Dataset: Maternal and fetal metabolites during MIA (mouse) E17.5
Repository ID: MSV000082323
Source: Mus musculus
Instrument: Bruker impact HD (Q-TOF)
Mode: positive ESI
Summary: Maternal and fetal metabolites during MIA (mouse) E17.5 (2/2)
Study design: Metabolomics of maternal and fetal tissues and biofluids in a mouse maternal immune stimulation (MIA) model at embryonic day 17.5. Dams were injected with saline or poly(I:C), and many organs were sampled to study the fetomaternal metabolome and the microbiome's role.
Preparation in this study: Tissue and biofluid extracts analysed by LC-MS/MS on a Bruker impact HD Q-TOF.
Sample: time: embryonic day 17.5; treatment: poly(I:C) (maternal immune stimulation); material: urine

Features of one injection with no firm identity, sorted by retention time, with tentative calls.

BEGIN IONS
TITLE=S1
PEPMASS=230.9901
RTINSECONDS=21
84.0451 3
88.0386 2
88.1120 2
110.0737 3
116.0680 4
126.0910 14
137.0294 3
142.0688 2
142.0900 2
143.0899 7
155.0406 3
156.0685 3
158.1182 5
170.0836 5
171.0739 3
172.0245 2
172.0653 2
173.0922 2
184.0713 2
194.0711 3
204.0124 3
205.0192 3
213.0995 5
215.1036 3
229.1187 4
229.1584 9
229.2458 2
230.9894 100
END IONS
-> Tentative composition C6H8KO7+. Another ion of the same compound would help confirm this.

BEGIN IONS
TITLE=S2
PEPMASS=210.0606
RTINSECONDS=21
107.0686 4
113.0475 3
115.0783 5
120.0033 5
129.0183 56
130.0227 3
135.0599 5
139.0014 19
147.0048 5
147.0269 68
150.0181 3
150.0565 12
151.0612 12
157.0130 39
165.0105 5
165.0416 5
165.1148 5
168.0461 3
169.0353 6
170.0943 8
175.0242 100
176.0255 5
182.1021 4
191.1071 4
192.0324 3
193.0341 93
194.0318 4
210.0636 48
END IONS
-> Likely Citric acid, O=C(O)CC(O)(CC(=O)O)C(=O)O (C6H8O7, [M+NH4]+).
Possible structures for C6H8O7 [M+NH4]+ (probability): Citric acid, O=C(O)CC(O)(CC(=O)O)C(=O)O: 0.79; Isocitric acid, O=C(O)CC(C(=O)O)C(O)C(=O)O: 0.03; something else: 0.18
Assigned peaks: 129.0183 = C5H5O4+; 151.0612 = C5H11O5+; 157.0130 = C6H5O5+; 169.0353 = C4H9O7+; 175.0242 = C6H7O6+; 193.0341 = C6H9O7+

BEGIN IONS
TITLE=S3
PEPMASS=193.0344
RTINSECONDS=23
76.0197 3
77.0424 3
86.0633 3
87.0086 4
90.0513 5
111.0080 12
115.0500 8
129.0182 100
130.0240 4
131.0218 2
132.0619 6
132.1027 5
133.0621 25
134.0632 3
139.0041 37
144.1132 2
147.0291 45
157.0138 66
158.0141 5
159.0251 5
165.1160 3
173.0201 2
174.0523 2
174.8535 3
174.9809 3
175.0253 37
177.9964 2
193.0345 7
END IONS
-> [M+H]+ of C6H8O7; best candidate, uncertain: Citric acid, O=C(O)CC(O)(CC(=O)O)C(=O)O. This scan alone may not settle the call.
Possible structures for C6H8O7 [M+H]+ (probability): Citric acid, O=C(O)CC(O)(CC(=O)O)C(=O)O: 0.58; Isocitric acid, O=C(O)CC(C(=O)O)C(O)C(=O)O: 0.04; 2-(dioxiran-3-ylmethyl)-2-hydroxybutanedioic acid, O=C(O)CC(O)(CC1OO1)C(=O)O: 0.03; 3,5,6-trihydroxy-4-oxooxane-2-carboxylic acid, O=C1C(O)C(O)OC(C(=O)O)C1O: 0.03; 1-hydroxypropane-1,1,3-tricarboxylic acid, O=C(O)CCC(O)(C(=O)O)C(=O)O: 0.03; something else: 0.29
Assigned peaks: 111.0080 = C5H3O3+; 129.0182 = C5H5O4+; 147.0291 = C5H7O5+; 157.0138 = C6H5O5+; 193.0345 = C6H9O7+ (precursor)

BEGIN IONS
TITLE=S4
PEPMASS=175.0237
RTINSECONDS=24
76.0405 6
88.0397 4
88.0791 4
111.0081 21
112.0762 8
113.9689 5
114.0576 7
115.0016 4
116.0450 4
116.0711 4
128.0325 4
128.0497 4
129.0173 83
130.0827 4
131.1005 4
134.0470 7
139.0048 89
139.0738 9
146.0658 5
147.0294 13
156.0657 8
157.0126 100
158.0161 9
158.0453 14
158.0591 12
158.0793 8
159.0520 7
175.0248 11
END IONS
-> [M+H-H2O]+ of C6H8O7; best candidate, uncertain: Citric acid, O=C(O)CC(O)(CC(=O)O)C(=O)O. This scan alone may not settle the call.
Possible structures (probability): Citric acid, O=C(O)CC(O)(CC(=O)O)C(=O)O as [M+H-H2O]+: 0.62; Aconitic acid, O=C(O)C=C(CC(=O)O)C(=O)O as [M+H]+: 0.07; something else: 0.31
Assigned peaks: 111.0081 = C5H3O3+; 115.0016 = C4H3O4+; 129.0173 = C5H5O4+; 147.0294 = C5H7O5+; 157.0126 = C6H5O5+; 175.0248 = C6H7O6+ (precursor)

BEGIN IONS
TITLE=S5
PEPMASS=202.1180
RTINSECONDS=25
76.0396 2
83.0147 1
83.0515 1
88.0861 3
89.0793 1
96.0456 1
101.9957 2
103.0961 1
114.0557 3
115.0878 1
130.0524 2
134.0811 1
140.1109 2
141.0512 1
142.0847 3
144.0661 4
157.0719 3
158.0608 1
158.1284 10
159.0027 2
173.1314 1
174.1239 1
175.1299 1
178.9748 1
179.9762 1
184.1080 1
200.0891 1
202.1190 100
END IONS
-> Mass differences fit H2O to 184.1080, CO to 174.1239, CO2 to 158.1284. Ranked ion formulas (unconfirmed): C8H16N3O3+ (score 0.60, explains 54%). If right, neutral C8H15N3O3, [M+H]+. Assuming C8H16N3O3+: fragments: 184.1080 C8H14N3O2+, 174.1239 C7H16N3O2+, 158.1284 C7H16N3O+, 144.0661 C6H10NO3+, 134.0811 C5H12NO3+, 115.0878 C5H11N2O+, 114.0557 C5H8NO2+, 96.0456 C5H6NO+, 88.0861 C3H10N3+, 76.0396 C2H6NO2+. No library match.

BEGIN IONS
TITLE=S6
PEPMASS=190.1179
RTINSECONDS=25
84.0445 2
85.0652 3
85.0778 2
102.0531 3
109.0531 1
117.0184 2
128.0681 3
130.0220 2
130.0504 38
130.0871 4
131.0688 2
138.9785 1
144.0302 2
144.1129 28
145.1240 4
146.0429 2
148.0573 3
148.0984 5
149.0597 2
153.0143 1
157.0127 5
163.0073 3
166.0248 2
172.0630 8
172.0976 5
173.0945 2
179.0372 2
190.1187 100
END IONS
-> Tentative composition C7H16N3O3+. This spectrum alone may not be enough to confirm it.
Assigned peaks: 84.0445 = C4H6NO+; 85.0652 = C5H9O+; 130.0504 = C5H8NO3+; 130.0871 = C6H12NO2+; 144.1129 = C6H14N3O+; 190.1187 = C7H16N3O3+ (precursor)

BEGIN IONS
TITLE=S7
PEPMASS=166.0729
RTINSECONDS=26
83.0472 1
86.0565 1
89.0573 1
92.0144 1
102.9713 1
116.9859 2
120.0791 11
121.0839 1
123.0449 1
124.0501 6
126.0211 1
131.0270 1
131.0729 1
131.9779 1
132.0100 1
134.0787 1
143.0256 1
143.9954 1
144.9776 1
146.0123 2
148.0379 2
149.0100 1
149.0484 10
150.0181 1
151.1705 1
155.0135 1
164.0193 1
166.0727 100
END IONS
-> Tentative composition C6H8N5O+. This scan alone may not settle the call.

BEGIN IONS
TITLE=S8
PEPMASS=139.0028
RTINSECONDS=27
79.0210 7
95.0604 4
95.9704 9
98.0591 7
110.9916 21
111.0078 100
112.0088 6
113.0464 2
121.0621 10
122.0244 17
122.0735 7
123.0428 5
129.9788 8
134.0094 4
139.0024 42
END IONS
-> Tentative composition C6H3O4+. This scan alone may not settle the call.
Assigned peaks: 111.0078 = C5H3O3+; 139.0024 = C6H3O4+ (precursor)

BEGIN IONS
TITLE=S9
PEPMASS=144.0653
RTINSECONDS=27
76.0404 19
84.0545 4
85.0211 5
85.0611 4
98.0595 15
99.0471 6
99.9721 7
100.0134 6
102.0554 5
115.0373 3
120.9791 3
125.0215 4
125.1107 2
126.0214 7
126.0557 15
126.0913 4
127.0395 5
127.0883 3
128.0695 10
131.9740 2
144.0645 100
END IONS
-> Composition C6H10NO3+; not identified further.

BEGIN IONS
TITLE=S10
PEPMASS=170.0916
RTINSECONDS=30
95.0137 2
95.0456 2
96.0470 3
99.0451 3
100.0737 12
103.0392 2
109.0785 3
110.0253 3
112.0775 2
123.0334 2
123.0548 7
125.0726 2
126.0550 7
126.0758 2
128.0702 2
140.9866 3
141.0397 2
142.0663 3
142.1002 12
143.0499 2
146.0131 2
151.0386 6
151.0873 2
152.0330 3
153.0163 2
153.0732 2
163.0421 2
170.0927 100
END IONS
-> Tentative composition C7H12N3O2+. Another ion of the same compound would help confirm this.

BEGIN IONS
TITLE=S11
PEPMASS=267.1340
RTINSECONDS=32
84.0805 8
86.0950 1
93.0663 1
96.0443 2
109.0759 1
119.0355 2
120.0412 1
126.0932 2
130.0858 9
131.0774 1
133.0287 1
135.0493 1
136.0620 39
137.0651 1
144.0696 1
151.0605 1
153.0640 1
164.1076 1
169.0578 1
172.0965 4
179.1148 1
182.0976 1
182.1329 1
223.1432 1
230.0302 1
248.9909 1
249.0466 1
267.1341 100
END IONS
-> Tentative composition C13H19N2O4+. This spectrum alone may not be enough to confirm it.
Assigned peaks: 84.0805 = C5H10N+; 96.0443 = C5H6NO+; 130.0858 = C6H12NO2+; 172.0965 = C8H14NO3+; 267.1341 = C13H19N2O4+ (precursor)

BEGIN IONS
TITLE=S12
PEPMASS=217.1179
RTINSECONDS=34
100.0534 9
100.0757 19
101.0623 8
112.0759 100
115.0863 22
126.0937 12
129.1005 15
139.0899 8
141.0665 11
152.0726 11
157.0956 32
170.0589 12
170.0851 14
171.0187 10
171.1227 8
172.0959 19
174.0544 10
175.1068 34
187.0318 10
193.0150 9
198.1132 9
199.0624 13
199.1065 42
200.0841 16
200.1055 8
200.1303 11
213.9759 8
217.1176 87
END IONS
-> Ion C9H17N2O4+, likely [M+H]+ of C9H16N2O4; structure open.
Possible structures for C9H16N2O4 [M+H]+ (probability): 2,5-Bis(acetylamino)pentanoic acid, CC(=O)NCCCC(NC(C)=O)C(=O)O: 0.24; something else: 0.76
Assigned peaks: 100.0757 = C5H10NO+; 112.0759 = C6H10NO+; 115.0863 = C5H11N2O+; 141.0665 = C6H9N2O2+; 172.0959 = C8H14NO3+; 175.1068 = C7H15N2O3+; 199.1065 = C9H15N2O3+; 217.1176 = C9H17N2O4+ (precursor)

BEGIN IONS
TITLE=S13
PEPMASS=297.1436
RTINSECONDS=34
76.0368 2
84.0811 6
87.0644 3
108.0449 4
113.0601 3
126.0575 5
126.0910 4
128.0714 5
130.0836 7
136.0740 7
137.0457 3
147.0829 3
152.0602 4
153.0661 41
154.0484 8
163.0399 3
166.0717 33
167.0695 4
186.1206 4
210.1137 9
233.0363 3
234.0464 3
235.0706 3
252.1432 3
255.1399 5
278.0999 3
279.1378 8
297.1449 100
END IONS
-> Tentative composition C14H21N2O5+. This spectrum alone may not be enough to confirm it.
Assigned peaks: 84.0811 = C5H10N+; 108.0449 = C6H6NO+; 113.0601 = C6H9O2+; 126.0910 = C7H12NO+; 128.0714 = C6H10NO2+; 137.0457 = C4H9O5+; 153.0661 = C7H9N2O2+; 163.0399 = C9H7O3+; 166.0717 = C5H12NO5+; 167.0695 = C9H11O3+; 210.1137 = C11H16NO3+; 235.0706 = C11H11N2O4+; 297.1449 = C14H21N2O5+ (precursor)

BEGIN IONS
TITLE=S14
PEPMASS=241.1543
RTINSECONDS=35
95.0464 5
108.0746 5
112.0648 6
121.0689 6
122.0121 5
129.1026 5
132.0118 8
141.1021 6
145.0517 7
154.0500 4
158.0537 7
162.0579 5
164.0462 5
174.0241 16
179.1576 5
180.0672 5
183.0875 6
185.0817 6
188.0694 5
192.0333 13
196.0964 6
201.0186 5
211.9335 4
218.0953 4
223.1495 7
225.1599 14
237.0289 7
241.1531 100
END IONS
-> Tentative composition C12H21N2O3+. This spectrum alone may not be enough to confirm it.

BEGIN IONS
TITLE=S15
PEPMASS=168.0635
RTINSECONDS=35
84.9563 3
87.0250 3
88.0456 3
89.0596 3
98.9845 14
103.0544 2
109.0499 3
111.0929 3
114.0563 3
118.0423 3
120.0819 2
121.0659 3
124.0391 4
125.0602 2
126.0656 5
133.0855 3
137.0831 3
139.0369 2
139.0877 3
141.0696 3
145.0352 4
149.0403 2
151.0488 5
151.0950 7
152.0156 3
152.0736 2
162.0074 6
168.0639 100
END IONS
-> Composition C6H11NNaO3+; not identified further. Another ion of the same compound would help confirm this.

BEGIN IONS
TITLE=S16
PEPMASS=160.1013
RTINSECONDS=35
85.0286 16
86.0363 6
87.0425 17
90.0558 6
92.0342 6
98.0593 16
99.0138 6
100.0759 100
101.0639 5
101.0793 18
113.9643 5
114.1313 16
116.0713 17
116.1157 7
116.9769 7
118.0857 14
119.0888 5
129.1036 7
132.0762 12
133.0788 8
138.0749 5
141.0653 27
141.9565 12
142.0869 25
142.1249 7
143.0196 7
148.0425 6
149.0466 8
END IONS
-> No confident formula. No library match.

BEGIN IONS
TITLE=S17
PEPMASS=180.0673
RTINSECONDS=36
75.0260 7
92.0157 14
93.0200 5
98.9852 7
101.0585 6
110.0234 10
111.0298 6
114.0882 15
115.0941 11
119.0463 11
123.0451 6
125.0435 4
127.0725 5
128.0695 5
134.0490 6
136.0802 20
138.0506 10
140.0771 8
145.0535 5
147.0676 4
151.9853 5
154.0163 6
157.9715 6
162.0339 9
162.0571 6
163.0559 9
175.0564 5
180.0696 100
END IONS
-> Mass differences fit H2O to 162.0571. Fragments with one fitting formula: 123.0451 C7H7O2+. No confident formula. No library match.

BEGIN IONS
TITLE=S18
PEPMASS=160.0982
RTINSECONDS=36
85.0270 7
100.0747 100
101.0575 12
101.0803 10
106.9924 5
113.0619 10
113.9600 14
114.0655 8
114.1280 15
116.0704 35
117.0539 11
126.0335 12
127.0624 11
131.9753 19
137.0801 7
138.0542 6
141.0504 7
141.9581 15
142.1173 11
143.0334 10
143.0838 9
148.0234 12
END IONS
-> Fragments with one fitting formula: 116.0704 C5H10NO2+. Ranked ion formulas (unconfirmed): C7H14NO3+ (score 0.10, explains 30%). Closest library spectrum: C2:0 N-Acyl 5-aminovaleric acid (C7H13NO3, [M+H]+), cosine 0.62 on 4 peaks; too weak to name it.

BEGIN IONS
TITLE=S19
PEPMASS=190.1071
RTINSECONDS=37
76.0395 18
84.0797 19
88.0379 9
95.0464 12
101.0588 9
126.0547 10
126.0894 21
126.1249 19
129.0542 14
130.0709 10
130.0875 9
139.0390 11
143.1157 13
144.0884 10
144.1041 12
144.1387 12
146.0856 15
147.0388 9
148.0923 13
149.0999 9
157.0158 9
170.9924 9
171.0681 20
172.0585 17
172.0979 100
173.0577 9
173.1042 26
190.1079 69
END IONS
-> Composition C8H16NO4+; not identified further.
